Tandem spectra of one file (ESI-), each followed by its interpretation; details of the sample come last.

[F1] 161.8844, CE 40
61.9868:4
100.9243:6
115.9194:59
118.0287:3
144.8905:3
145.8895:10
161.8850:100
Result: Reads as inorganic or metal-containing ion. Confidence 0.80. The spectrum may be mixed. RT = 0.1 min

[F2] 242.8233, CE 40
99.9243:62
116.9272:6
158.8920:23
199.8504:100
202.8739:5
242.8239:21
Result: Reads as inorganic or metal-containing ion. Confidence 0.80. The spectrum may be mixed. RT = 0.1 min

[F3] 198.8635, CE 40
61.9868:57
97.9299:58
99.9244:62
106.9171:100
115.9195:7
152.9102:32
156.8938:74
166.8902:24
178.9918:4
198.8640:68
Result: Reads as inorganic or metal-containing ion. Confidence 0.80. The spectrum may be mixed. RT = 0.1 min

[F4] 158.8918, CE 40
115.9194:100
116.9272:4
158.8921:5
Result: Reads as inorganic or metal-containing ion. Confidence 0.80. The spectrum may be mixed. RT = 0.1 min

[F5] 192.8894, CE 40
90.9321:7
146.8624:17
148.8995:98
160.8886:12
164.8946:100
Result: Reads as inorganic or metal-containing ion. Confidence 0.80. RT = 0.1 min

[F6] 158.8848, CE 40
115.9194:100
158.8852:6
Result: Reads as inorganic or metal-containing ion. Confidence 0.80. The spectrum may be mixed. RT = 0.1 min

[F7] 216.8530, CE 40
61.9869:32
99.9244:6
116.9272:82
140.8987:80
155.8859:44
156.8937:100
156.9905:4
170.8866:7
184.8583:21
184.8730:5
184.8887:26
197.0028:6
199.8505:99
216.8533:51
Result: Reads as inorganic or metal-containing ion. Confidence 0.80. The spectrum may be mixed. RT = 0.1 min

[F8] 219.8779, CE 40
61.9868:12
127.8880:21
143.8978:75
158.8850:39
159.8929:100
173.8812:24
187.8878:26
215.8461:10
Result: Reads as inorganic or metal-containing ion. Confidence 0.80. RT = 0.1 min

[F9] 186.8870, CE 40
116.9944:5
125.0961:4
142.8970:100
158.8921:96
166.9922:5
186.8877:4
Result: Reads as inorganic or metal-containing ion. Confidence 0.80. RT = 0.1 min

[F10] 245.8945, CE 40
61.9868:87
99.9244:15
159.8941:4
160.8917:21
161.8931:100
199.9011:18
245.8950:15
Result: Reads as inorganic or metal-containing ion. Confidence 0.80. The spectrum may be mixed. RT = 0.2 min

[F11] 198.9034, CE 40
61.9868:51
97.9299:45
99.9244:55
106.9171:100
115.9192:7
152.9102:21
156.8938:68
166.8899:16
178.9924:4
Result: Reads as inorganic or metal-containing ion. Confidence 0.80. The spectrum may be mixed. RT = 0.2 min

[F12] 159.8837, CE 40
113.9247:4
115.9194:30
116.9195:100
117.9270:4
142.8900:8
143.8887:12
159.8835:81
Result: Reads as inorganic or metal-containing ion. Confidence 0.80. The spectrum may be mixed. RT = 0.2 min

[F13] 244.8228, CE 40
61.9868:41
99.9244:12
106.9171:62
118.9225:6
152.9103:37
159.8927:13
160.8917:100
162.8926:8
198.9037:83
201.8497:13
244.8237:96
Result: Reads as inorganic or metal-containing ion. Confidence 0.80. The spectrum may be mixed. RT = 0.3 min

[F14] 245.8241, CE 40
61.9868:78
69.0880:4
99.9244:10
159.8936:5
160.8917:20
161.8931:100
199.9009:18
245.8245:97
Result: Reads as inorganic or metal-containing ion. Confidence 0.80. The spectrum may be mixed. RT = 0.4 min

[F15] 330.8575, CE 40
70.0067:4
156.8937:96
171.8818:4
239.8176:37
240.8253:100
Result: Reads as inorganic or metal-containing ion. Confidence 0.80. RT = 0.4 min

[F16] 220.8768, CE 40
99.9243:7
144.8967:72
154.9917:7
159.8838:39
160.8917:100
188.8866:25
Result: Reads as inorganic or metal-containing ion. Confidence 0.80. RT = 0.4 min

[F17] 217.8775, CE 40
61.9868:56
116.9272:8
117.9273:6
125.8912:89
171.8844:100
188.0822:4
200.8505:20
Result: Reads as inorganic or metal-containing ion. Confidence 0.80. RT = 0.4 min

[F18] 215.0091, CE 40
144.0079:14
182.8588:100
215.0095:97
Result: Reads as inorganic or metal-containing ion. This scan alone may not settle the call. Confidence 0.78. RT = 0.5 min

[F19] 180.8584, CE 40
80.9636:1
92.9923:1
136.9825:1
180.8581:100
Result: Reads as inorganic or metal-containing ion. Confidence 0.80. RT = 0.5 min

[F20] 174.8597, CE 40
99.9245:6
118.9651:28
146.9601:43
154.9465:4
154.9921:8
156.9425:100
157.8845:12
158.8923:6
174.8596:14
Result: Reads as inorganic or metal-containing ion. Confidence 0.80. RT = 0.5 min

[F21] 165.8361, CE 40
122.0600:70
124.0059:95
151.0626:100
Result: Reads as inorganic or metal-containing ion. This scan alone may not settle the call. Confidence 0.78. RT = 0.5 min

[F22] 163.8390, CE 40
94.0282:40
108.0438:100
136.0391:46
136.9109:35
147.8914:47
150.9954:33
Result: Reads as inorganic or metal-containing ion. This scan alone may not settle the call. Confidence 0.78. RT = 0.5 min

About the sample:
Sample origin: Mus musculus
Acquired on: Thermo Q Exactive Plus Orbitrap
Study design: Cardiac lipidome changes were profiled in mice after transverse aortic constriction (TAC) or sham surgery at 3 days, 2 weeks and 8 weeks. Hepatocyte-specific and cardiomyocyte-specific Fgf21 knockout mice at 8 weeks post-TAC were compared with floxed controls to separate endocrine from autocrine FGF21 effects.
Sample: method: negative ion mode, reversed phase C18; genotype: Fgf21 floxed control (wild type); material: heart; treatment: transverse aortic constriction; time: 8 weeks post-surgery
Data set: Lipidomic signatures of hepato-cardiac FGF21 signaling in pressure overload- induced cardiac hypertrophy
